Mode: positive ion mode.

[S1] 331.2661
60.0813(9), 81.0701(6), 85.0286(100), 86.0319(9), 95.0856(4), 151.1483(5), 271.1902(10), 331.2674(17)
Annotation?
Tentative composition C18H36NO4+. What was isolated is the M+1 isotope of that ion. Eluted at 251 s.

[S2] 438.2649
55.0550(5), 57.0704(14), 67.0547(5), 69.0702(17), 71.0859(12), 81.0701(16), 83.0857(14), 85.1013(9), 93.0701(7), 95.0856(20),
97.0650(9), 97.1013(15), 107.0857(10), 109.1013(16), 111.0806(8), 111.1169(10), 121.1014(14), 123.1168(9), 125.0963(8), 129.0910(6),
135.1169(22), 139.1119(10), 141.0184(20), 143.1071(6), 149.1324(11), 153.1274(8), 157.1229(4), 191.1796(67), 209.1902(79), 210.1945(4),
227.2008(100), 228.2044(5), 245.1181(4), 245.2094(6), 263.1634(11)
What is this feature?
Candidate ion formulas, none certain: C27H36NO4+, score 0.53. Under C27H36NO4+: fragment formulas: 263.1634 C16H23O3+, 245.1181 C15H17O3+, 227.2008 C14H27O2+, 209.1902 C14H25O+, 191.1796 C14H23+, 157.1229 C9H17O2+, 153.1274 C10H17O+, 149.1324 C11H17+, 143.1071 C8H15O2+, 141.0184 C6H5O4+, 139.1119 C9H15O+, 135.1169 C10H15+, 129.0910 C7H13O2+, 125.0963 C8H13O+, 123.1168 C9H15+, 121.1014 C9H13+, 111.1169 C8H15+, 111.0806 C7H11O+, 109.1013 C8H13+, 107.0857 C8H11+, 97.1013 C7H13+, 97.0650 C6H9O+, 95.0856 C7H11+, 93.0701 C7H9+, 85.1013 C6H13+, 83.0857 C6H11+, 81.0701 C6H9+, 71.0859 C5H11+, 69.0702 C5H9+, 67.0547 C5H7+, 57.0704 C4H9+, 55.0550 C4H7+. Eluted at 253 s.

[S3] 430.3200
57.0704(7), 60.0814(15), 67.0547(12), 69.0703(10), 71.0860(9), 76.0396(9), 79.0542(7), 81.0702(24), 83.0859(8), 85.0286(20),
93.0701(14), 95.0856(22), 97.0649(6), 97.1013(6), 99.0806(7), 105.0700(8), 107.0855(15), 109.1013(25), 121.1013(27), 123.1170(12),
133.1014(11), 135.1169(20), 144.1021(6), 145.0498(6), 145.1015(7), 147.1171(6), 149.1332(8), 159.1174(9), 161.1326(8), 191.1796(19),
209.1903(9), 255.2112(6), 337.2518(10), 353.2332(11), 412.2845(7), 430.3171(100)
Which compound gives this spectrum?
Small ions: 161.1326 C12H17+, 159.1174 C12H15+, 149.1332 C11H17+, 147.1171 C11H15+, 145.1015 C11H13+, 144.1021 C7H14NO2+, 135.1169 C10H15+, 133.1014 C10H13+, 123.1170 C9H15+, 121.1013 C9H13+, 109.1013 C8H13+, 107.0855 C8H11+, 105.0700 C8H9+, 99.0806 C6H11O+, 97.1013 C7H13+, 95.0856 C7H11+, 93.0701 C7H9+, 85.0286 C4H5O2+, 83.0859 C6H11+, 81.0702 C6H9+, 79.0542 C6H7+, 76.0396 C2H6NO2+, 71.0860 C5H11+, 69.0703 C5H9+, 67.0547 C5H7+, 60.0814 C3H10N+, 57.0704 C4H9+. Often a marker: 85.0286 (the acylcarnitine marker); isomers are possible. Eluted at 254 s.

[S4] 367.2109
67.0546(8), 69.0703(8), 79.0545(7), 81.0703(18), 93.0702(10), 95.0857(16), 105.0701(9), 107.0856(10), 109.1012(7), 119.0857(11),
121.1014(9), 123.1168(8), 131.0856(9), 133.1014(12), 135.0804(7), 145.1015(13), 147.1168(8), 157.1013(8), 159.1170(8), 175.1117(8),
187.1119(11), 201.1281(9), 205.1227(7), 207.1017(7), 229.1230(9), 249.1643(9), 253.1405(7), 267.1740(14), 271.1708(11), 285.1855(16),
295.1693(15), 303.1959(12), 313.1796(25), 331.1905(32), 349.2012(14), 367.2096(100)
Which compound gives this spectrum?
Ion formula C20H31O6+; adduct and structure open. A better scan would help confirm this. Eluted at 252 s.
Peak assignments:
m/z 67.0546 C5H7+
m/z 69.0703 C5H9+
m/z 79.0545 C6H7+
m/z 81.0703 C6H9+
m/z 93.0702 C7H9+
m/z 95.0857 C7H11+
m/z 105.0701 C8H9+
m/z 107.0856 C8H11+
m/z 109.1012 C8H13+
m/z 119.0857 C9H11+
m/z 121.1014 C9H13+
m/z 123.1168 C9H15+
m/z 131.0856 C10H11+
m/z 133.1014 C10H13+
m/z 135.0804 C9H11O+
m/z 145.1015 C11H13+
m/z 147.1168 C11H15+
m/z 157.1013 C12H13+
m/z 159.1170 C12H15+
m/z 175.1117 C12H15O+ (C8H16O5 lost)
m/z 187.1119 C13H15O+ (C7H16O5 lost)
m/z 201.1281 C14H17O+ (C6H14O5 lost)
m/z 205.1227 C13H17O2+ (C7H14O4 lost)
m/z 207.1017 C12H15O3+ (C8H16O3 lost)
m/z 249.1643 C19H21+ (CH10O6 lost)
m/z 267.1740 C19H23O+ (CH8O5 lost)
m/z 271.1708 C18H23O2+ (C2H8O4 lost)
m/z 285.1855 C19H25O2+ (CH6O4 lost)
m/z 295.1693 C20H23O2+ (H8O4 lost)
m/z 303.1959 C19H27O3+ (CH2O2 + H2O lost)
m/z 313.1796 C20H25O3+ (3 H2O lost)
m/z 331.1905 C20H27O4+ (2 H2O lost)
m/z 349.2012 C20H29O5+ (H2O lost)
m/z 367.2096 C20H31O6+ precursor

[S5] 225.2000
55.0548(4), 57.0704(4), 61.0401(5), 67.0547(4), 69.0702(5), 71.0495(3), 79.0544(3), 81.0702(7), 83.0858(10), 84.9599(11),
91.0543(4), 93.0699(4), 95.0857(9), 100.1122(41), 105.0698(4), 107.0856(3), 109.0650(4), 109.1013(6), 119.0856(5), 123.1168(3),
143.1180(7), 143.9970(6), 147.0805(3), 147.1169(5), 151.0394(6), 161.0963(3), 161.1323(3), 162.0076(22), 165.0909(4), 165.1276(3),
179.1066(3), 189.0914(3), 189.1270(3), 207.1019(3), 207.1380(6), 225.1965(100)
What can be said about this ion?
Unassigned. Eluted at 253 s.

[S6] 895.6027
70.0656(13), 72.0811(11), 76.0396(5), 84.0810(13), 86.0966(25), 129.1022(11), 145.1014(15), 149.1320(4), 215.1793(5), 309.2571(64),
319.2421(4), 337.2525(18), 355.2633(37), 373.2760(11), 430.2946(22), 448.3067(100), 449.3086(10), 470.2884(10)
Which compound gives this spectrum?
Tentative composition C52H83N2O10+. Eluted at 251 s.
Peak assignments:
m/z 70.0656 C4H8N+
m/z 72.0811 C4H10N+
m/z 76.0396 C2H6NO2+
m/z 84.0810 C5H10N+
m/z 86.0966 C5H12N+
m/z 129.1022 C6H13N2O+
m/z 145.1014 C11H13+
m/z 149.1320 C11H17+
m/z 215.1793 C16H23+
m/z 309.2571 C23H33+
m/z 319.2421 C24H31+
m/z 337.2525 C24H33O+
m/z 355.2633 C24H35O2+
m/z 430.2946 C26H40NO4+
m/z 448.3067 C26H42NO5+

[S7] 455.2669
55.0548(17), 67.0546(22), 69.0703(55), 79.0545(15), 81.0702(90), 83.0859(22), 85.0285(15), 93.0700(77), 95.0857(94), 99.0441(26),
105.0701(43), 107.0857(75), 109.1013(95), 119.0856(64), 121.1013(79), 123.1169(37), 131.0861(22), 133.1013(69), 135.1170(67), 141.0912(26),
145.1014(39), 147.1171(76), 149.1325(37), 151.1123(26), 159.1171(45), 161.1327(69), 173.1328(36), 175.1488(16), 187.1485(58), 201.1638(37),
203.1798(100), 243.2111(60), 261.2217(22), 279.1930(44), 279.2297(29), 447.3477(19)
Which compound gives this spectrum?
Tentative composition C24H39O8+. A better scan would help confirm this. Eluted at 254 s.
Peak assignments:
m/z 55.0548 C4H7+
m/z 67.0546 C5H7+
m/z 69.0703 C5H9+
m/z 79.0545 C6H7+
m/z 81.0702 C6H9+
m/z 83.0859 C6H11+
m/z 85.0285 C4H5O2+
m/z 93.0700 C7H9+
m/z 95.0857 C7H11+
m/z 99.0441 C5H7O2+
m/z 105.0701 C8H9+
m/z 107.0857 C8H11+
m/z 109.1013 C8H13+
m/z 119.0856 C9H11+
m/z 121.1013 C9H13+
m/z 123.1169 C9H15+
m/z 131.0861 C10H11+
m/z 133.1013 C10H13+
m/z 135.1170 C10H15+
m/z 141.0912 C8H13O2+
m/z 145.1014 C11H13+
m/z 147.1171 C11H15+
m/z 149.1325 C11H17+
m/z 151.1123 C10H15O+
m/z 159.1171 C12H15+
m/z 161.1327 C12H17+
m/z 173.1328 C13H17+
m/z 175.1488 C13H19+
m/z 187.1485 C14H19+
m/z 201.1638 C15H21+
m/z 203.1798 C15H23+
m/z 243.2111 C18H27+
m/z 261.2217 C18H29O+ (C6H10O7 lost)

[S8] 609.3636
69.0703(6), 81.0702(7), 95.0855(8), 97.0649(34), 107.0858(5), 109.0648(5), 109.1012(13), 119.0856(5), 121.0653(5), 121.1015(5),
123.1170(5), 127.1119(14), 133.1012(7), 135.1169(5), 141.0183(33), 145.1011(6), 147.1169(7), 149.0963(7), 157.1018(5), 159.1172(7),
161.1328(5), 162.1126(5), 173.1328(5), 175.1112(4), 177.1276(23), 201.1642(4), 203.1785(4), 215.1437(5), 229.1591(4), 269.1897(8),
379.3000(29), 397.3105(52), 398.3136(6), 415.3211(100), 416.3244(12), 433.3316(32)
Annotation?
Likely formula C33H52O10 ([M+H]+, ion C33H53O10+). Eluted at 253 s.
Peak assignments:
m/z 69.0703 C5H9+
m/z 81.0702 C6H9+
m/z 95.0855 C7H11+
m/z 97.0649 C6H9O+
m/z 107.0858 C8H11+
m/z 109.0648 C7H9O+
m/z 109.1012 C8H13+
m/z 119.0856 C9H11+
m/z 121.0653 C8H9O+
m/z 121.1015 C9H13+
m/z 123.1170 C9H15+
m/z 127.1119 C8H15O+
m/z 133.1012 C10H13+
m/z 135.1169 C10H15+
m/z 141.0183 C6H5O4+
m/z 145.1011 C11H13+
m/z 147.1169 C11H15+
m/z 149.0963 C10H13O+
m/z 157.1018 C12H13+
m/z 159.1172 C12H15+
m/z 161.1328 C12H17+
m/z 173.1328 C13H17+
m/z 175.1112 C12H15O+
m/z 177.1276 C12H17O+
m/z 201.1642 C15H21+
m/z 203.1785 C15H23+
m/z 215.1437 C15H19O+
m/z 229.1591 C16H21O+
m/z 269.1897 C19H25O+
m/z 379.3000 C27H39O+
m/z 397.3105 C27H41O2+
m/z 415.3211 C27H43O3+ (C6H10O7 lost)
m/z 433.3316 C27H45O4+ (C6H8O6 lost)

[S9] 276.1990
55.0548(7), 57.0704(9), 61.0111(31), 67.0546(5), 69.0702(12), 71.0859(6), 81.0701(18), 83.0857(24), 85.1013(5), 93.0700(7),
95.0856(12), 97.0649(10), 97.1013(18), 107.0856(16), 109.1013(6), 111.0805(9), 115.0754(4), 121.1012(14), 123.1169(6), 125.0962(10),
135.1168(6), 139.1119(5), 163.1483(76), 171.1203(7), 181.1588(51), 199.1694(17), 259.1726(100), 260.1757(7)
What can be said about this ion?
Candidate ion formulas, none certain: C14H30NO2S+, score 0.89. If right, neutral C14H29NO2S, [M+H]+. Under C14H30NO2S+: fragment formulas: 259.1726 C14H27O2S+, 199.1694 C12H23O2+, 181.1588 C12H21O+, 171.1203 C10H19S+, 163.1483 C12H19+, 139.1119 C9H15O+, 135.1168 C10H15+, 125.0962 C8H13O+, 123.1169 C9H15+, 121.1012 C9H13+, 115.0754 C6H11O2+, 111.0805 C7H11O+, 109.1013 C8H13+, 107.0856 C8H11+, 97.1013 C7H13+, 97.0649 C6H9O+, 95.0856 C7H11+, 93.0700 C7H9+, 85.1013 C6H13+, 83.0857 C6H11+, 81.0701 C6H9+, 71.0859 C5H11+, 69.0702 C5H9+, 67.0546 C5H7+, 61.0111 C2H5S+, 57.0704 C4H9+, 55.0548 C4H7+. Mass differences fit NH3 to 259.1726. Eluted at 253 s.

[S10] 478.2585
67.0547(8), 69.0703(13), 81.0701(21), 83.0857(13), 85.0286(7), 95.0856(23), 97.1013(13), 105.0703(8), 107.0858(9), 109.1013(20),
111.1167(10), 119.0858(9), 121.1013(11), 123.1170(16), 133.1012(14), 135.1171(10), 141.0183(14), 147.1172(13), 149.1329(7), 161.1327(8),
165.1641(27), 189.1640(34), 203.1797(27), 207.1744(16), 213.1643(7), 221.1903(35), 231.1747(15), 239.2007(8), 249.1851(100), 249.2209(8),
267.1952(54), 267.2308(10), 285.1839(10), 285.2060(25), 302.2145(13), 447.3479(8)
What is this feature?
Candidate ion formulas, none certain: C29H36NO5+, score 0.83. Under C29H36NO5+: main product ions: 285.2060 C16H29O4+, 285.1839 C19H25O2+, 267.1952 C16H27O3+, 249.2209 C17H29O+, 249.1851 C16H25O2+, 239.2007 C15H27O2+, 231.1747 C16H23O+, 221.1903 C15H25O+, 213.1643 C16H21+, 207.1744 C14H23O+, 203.1797 C15H23+, 189.1640 C14H21+, 165.1641 C12H21+, 161.1327 C12H17+, 149.1329 C11H17+, 147.1172 C11H15+, 141.0183 C6H5O4+, 135.1171 C10H15+, 133.1012 C10H13+, 123.1170 C9H15+, 121.1013 C9H13+, 119.0858 C9H11+, 111.1167 C8H15+, 109.1013 C8H13+, 107.0858 C8H11+, 105.0703 C8H9+, 97.1013 C7H13+, 95.0856 C7H11+, 85.0286 C4H5O2+, 83.0857 C6H11+, 81.0701 C6H9+, 69.0703 C5H9+, 67.0547 C5H7+. Eluted at 255 s.

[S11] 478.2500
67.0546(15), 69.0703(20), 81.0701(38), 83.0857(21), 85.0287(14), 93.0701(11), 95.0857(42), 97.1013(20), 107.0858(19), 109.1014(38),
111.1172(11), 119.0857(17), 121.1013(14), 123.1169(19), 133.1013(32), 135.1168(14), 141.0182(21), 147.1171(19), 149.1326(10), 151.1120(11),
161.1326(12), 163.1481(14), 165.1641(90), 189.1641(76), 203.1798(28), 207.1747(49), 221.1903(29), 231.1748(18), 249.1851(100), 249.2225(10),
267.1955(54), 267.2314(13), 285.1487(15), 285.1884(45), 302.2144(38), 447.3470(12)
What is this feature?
Small ions: 165.1641 C12H21+, 163.1481 C12H19+, 161.1326 C12H17+, 151.1120 C10H15O+, 149.1326 C11H17+, 147.1171 C11H15+, 135.1168 C10H15+, 133.1013 C10H13+, 123.1169 C9H15+, 121.1013 C9H13+, 119.0857 C9H11+, 111.1172 C8H15+, 109.1014 C8H13+, 107.0858 C8H11+, 97.1013 C7H13+, 95.0857 C7H11+, 93.0701 C7H9+, 85.0287 C4H5O2+, 83.0857 C6H11+, 81.0701 C6H9+, 69.0703 C5H9+, 67.0546 C5H7+. Eluted at 254 s.

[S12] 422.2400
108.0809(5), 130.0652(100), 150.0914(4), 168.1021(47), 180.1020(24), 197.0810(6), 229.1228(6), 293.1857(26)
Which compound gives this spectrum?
Small ions: 130.0652 C9H8N+. Often a marker: 130.0652 (indole methylene); isomers are possible. Eluted at 255 s.

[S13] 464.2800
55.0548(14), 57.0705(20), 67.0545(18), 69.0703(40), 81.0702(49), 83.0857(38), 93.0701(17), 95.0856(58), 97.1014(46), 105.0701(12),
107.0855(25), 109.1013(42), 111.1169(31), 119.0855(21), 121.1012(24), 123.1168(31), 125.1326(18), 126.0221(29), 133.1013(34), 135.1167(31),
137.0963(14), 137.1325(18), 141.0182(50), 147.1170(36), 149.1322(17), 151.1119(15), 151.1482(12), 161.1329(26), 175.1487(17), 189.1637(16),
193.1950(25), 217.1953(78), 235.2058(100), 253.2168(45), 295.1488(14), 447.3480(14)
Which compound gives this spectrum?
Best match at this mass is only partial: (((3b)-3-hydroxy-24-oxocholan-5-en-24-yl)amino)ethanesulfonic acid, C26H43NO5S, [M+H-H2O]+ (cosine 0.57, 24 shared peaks). Candidate ion formulas, none certain: C29H38NO4+, score 0.80. If right, neutral C29H37NO4, [M+H]+. Under C29H38NO4+: assigned ions: 253.2168 C16H29O2+, 235.2058 C16H27O+, 217.1953 C16H25+, 193.1950 C14H25+, 189.1637 C14H21+, 175.1487 C13H19+, 161.1329 C12H17+, 151.1482 C11H19+, 151.1119 C10H15O+, 149.1322 C11H17+, 147.1170 C11H15+, 141.0182 C6H5O4+, 137.1325 C10H17+, 137.0963 C9H13O+, 135.1167 C10H15+, 133.1013 C10H13+, 125.1326 C9H17+, 123.1168 C9H15+, 121.1012 C9H13+, 119.0855 C9H11+, 111.1169 C8H15+, 109.1013 C8H13+, 107.0855 C8H11+, 105.0701 C8H9+, 97.1014 C7H13+, 95.0856 C7H11+, 93.0701 C7H9+, 83.0857 C6H11+, 81.0702 C6H9+, 69.0703 C5H9+, 67.0545 C5H7+, 57.0705 C4H9+, 55.0548 C4H7+. Eluted at 254 s.

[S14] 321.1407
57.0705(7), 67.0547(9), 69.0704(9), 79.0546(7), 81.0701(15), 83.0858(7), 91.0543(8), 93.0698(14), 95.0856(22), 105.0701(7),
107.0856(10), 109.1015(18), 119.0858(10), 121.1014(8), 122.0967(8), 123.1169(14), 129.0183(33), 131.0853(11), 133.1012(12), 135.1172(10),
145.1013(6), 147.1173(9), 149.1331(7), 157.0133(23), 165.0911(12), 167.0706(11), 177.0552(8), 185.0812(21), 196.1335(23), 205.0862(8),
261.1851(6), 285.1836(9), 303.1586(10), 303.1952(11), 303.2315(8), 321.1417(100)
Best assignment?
Small ions: 135.1172 C10H15+, 133.1012 C10H13+, 131.0853 C10H11+, 123.1169 C9H15+, 122.0967 C8H12N+, 121.1014 C9H13+, 119.0858 C9H11+, 109.1015 C8H13+, 107.0856 C8H11+, 105.0701 C8H9+, 95.0856 C7H11+, 93.0698 C7H9+, 91.0543 C7H7+, 83.0858 C6H11+, 81.0701 C6H9+, 79.0546 C6H7+, 69.0704 C5H9+, 67.0547 C5H7+, 57.0705 C4H9+. Often a marker: 91.0543 (benzyl or tropylium); isomers are possible. Eluted at 255 s.

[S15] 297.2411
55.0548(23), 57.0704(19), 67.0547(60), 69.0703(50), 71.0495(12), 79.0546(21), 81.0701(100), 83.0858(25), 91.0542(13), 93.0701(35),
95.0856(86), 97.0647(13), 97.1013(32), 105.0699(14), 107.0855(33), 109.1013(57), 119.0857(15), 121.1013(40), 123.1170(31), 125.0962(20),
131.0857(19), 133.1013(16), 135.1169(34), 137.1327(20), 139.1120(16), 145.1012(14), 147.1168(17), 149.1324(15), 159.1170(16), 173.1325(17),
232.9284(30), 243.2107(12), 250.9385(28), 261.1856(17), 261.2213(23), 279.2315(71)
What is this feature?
Tentatively the lipid FA 18:1;O2 (C18H34O4, [M+H-H2O]+). Eluted at 256 s.
Peak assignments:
m/z 55.0548 C4H7+
m/z 57.0704 C4H9+
m/z 67.0547 C5H7+
m/z 69.0703 C5H9+
m/z 71.0495 C4H7O+
m/z 79.0546 C6H7+
m/z 81.0701 C6H9+
m/z 83.0858 C6H11+
m/z 91.0542 C7H7+
m/z 93.0701 C7H9+
m/z 95.0856 C7H11+
m/z 97.0647 C6H9O+
m/z 97.1013 C7H13+
m/z 105.0699 C8H9+ (C10H24O3 lost)
m/z 107.0855 C8H11+ (C10H22O3 lost)
m/z 109.1013 C8H13+ (C10H20O3 lost)
m/z 119.0857 C9H11+ (C9H22O3 lost)
m/z 121.1013 C9H13+ (C9H20O3 lost)
m/z 123.1170 C9H15+ (C9H18O3 lost)
m/z 125.0962 C8H13O+ (C10H20O2 lost)
m/z 131.0857 C10H11+ (C8H22O3 lost)
m/z 133.1013 C10H13+ (C8H20O3 lost)
m/z 135.1169 C10H15+ (C8H18O3 lost)
m/z 137.1327 C10H17+ (C8H16O3 lost)
m/z 139.1120 C9H15O+ (C9H18O2 lost)
m/z 145.1012 C11H13+ (C7H20O3 lost)
m/z 147.1168 C11H15+ (C7H18O3 lost)
m/z 149.1324 C11H17+ (C7H16O3 lost)
m/z 159.1170 C12H15+ (C6H18O3 lost)
m/z 243.2107 C18H27+ (3 H2O lost)
m/z 261.2213 C18H29O+ (2 H2O lost)
m/z 279.2315 C18H31O2+ (H2O lost)

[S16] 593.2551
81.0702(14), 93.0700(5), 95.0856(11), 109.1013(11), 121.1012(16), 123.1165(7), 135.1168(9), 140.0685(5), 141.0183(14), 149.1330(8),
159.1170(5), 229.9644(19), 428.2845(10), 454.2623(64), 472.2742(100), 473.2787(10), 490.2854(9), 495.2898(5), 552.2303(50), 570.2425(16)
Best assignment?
Candidate ion formulas, none certain: C30H42KN4O4S+, score 0.50. If right, neutral C30H42N4O4S, [M+K]+. Under C30H42KN4O4S+: fragment formulas: 552.2303 C28H39KN3O4S+, 495.2898 C30H40KN4+, 490.2854 C28H41KN3O2+, 472.2742 C28H39KN3O+, 454.2623 C28H37KN3+, 229.9644 C4H5KN3O4S+, 159.1170 C12H15+, 149.1330 C11H17+, 135.1168 C10H15+, 123.1165 C9H15+, 121.1012 C9H13+, 109.1013 C8H13+, 95.0856 C7H11+, 93.0700 C7H9+, 81.0702 C6H9+. Eluted at 254 s.

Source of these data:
Sample origin: Homo sapiens
Instrument: Q Exactive
This injection: method: C18 positive ESI, Q Exactive; clinical group: healthy; material: urine; extract: methanol
Data set: Amerindians UrbanizationGradient
